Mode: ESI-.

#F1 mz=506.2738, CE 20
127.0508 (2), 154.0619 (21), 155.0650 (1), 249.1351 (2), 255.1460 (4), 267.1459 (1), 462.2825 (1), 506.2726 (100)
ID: Small ions: 154.0619 C6H8N3O2-, 127.0508 C5H7N2O2-.

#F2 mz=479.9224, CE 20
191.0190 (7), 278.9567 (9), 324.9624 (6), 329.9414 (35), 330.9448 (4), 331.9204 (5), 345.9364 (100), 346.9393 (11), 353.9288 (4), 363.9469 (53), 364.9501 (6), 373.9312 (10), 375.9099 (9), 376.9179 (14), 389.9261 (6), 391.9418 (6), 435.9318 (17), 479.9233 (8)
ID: Reads as inorganic or metal-containing ion. Confidence 0.80.

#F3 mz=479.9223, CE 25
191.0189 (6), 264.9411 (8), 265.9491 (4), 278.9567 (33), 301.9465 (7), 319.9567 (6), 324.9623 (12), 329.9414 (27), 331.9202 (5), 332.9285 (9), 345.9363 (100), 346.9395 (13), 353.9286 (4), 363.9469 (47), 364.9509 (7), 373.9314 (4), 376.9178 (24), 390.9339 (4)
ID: Reads as inorganic or metal-containing ion. Confidence 0.80.

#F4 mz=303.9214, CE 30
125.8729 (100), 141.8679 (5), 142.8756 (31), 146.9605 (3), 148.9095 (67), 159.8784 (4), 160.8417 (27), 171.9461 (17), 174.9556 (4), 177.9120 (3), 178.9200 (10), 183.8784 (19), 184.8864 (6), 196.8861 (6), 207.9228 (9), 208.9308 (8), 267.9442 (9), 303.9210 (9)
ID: Reads as inorganic or metal-containing ion. Confidence 0.80.

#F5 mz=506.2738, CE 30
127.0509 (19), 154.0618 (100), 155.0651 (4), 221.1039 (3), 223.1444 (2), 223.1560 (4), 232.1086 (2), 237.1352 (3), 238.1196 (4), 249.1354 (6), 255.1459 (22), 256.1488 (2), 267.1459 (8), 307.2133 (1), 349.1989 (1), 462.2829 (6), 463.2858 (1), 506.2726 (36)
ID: Small ions: 154.0618 C6H8N3O2-, 127.0509 C5H7N2O2-.

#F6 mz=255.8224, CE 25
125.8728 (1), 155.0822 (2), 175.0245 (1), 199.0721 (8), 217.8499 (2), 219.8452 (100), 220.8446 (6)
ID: Reads as inorganic or metal-containing ion. A better scan would help confirm this. Confidence 0.78.

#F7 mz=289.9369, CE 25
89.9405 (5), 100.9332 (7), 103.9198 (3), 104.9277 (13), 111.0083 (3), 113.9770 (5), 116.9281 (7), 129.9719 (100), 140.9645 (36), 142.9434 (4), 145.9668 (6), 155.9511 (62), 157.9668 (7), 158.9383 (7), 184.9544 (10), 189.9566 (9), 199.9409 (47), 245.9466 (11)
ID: Reads as inorganic or metal-containing ion. Confidence 0.80.

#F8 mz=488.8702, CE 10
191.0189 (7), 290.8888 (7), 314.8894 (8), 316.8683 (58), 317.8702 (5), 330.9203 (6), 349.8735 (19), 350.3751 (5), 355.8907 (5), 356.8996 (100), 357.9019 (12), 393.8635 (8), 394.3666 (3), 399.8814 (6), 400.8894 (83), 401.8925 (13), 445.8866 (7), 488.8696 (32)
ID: Reads as inorganic or metal-containing ion. Confidence 0.65.

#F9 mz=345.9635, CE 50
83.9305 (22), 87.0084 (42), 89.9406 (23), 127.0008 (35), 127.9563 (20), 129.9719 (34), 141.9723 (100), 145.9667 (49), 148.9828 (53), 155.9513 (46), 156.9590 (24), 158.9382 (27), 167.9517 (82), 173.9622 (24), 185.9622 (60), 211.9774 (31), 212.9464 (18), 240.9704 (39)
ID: Reads as inorganic or metal-containing ion. Confidence 0.65.

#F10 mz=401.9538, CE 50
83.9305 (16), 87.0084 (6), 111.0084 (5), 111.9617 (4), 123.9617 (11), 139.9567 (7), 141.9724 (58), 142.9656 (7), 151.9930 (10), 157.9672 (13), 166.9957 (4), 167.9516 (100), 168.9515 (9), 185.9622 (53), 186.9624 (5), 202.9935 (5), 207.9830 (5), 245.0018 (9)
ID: Reads as inorganic or metal-containing ion. Confidence 0.65.

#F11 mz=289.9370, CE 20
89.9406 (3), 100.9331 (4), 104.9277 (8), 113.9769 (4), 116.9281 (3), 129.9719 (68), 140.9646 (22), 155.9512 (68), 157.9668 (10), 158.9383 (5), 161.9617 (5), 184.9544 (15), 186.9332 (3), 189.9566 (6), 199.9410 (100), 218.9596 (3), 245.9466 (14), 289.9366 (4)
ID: Reads as inorganic or metal-containing ion. Confidence 0.80.

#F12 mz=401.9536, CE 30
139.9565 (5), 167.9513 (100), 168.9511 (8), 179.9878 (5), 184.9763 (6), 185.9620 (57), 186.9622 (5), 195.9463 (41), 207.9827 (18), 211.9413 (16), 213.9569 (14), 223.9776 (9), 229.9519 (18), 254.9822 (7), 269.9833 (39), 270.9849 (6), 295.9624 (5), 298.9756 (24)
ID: Reads as inorganic or metal-containing ion. Confidence 0.80.

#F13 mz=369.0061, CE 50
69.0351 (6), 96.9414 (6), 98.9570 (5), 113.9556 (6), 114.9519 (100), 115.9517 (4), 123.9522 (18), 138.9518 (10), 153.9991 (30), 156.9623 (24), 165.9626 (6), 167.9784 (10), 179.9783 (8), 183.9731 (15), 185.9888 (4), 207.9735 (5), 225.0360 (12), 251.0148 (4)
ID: Reads as inorganic or metal-containing ion. Confidence 0.80.

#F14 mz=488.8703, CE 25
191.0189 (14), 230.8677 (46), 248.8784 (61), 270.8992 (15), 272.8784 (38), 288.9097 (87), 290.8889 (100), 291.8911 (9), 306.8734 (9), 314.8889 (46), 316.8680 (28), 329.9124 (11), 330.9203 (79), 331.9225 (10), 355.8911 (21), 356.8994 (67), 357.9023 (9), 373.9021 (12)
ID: Reads as inorganic or metal-containing ion. Confidence 0.80.

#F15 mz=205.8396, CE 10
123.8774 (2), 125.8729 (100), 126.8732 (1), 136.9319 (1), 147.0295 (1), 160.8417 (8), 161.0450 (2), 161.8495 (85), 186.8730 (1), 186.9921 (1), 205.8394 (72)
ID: Reads as inorganic or metal-containing ion. Confidence 0.80.

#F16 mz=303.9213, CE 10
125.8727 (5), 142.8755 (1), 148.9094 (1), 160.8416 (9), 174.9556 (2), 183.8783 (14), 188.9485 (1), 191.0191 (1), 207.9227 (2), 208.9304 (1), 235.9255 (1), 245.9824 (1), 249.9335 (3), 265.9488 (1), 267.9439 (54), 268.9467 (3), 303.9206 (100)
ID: Reads as inorganic or metal-containing ion. Confidence 0.80.

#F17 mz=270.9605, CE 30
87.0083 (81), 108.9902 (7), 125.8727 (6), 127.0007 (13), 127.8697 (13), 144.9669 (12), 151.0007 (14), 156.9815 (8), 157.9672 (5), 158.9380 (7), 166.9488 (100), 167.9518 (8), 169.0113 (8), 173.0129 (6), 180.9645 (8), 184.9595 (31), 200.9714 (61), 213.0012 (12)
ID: Reads as inorganic or metal-containing ion. A better scan would help confirm this. Confidence 0.78.

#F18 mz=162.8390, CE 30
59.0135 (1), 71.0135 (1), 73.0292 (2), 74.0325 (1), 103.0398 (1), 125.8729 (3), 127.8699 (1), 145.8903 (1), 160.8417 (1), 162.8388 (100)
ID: Reads as inorganic or metal-containing ion. A better scan would help confirm this. Confidence 0.78.

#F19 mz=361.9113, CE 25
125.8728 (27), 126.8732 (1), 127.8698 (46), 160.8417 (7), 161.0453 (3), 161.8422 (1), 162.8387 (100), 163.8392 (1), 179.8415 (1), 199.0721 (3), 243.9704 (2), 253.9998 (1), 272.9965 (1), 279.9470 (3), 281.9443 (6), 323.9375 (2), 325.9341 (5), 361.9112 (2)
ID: Reads as inorganic or metal-containing ion. Confidence 0.80.

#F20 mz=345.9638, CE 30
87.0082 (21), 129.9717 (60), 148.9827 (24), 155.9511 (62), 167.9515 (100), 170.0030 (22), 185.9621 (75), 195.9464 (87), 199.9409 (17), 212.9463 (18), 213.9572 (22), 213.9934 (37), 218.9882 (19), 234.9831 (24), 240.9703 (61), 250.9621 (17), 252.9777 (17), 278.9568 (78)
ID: Reads as inorganic or metal-containing ion. Confidence 0.80.

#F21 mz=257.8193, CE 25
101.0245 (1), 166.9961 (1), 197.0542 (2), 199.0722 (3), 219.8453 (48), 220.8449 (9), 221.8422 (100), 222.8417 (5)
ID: Reads as inorganic or metal-containing ion. Confidence 0.80.

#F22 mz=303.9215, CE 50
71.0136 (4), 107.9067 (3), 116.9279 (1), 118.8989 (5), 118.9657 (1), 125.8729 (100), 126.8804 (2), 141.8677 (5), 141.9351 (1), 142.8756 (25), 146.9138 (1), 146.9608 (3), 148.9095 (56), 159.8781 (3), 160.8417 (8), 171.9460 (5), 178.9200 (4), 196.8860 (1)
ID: Reads as inorganic or metal-containing ion. Confidence 0.80.

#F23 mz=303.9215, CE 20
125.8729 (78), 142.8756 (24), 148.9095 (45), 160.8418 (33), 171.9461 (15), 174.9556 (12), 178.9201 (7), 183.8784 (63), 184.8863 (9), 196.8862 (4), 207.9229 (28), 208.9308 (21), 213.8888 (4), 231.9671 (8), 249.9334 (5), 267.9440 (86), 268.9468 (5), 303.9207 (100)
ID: Reads as inorganic or metal-containing ion. Confidence 0.80.

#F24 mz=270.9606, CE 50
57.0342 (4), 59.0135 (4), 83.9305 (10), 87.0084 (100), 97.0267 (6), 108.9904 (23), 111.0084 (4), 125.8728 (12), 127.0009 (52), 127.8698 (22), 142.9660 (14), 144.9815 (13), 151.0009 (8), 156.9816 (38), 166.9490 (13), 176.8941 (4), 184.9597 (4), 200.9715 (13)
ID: Reads as inorganic or metal-containing ion. A better scan would help confirm this. Confidence 0.78.

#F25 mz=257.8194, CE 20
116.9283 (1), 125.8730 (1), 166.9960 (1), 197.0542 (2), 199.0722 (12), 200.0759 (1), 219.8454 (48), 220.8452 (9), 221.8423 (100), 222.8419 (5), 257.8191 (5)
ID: Reads as inorganic or metal-containing ion. Confidence 0.80.

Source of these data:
Study organism: Homo sapiens
Title: Recurrent unidentified spectra of human plasma (consensus spectra)
